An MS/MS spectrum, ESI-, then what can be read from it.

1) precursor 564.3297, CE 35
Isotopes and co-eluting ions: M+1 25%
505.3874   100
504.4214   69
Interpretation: The ion is C27H51NO9P-. This scan alone may not settle the call. Much of the strong signal is not assigned to this ion. tR 84.5 min.

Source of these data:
Listed for the study as a whole: Petroselinum crispum, blank sample
MS platform: LTQ-FT (Thermo Fisher Scientific)
Run details: treatment: cultivation shelf grown; tissue: shoot; organism: Petroselinum crispum; cultivar: Paramount
Project: LC-MS analysis of parsley
Accession: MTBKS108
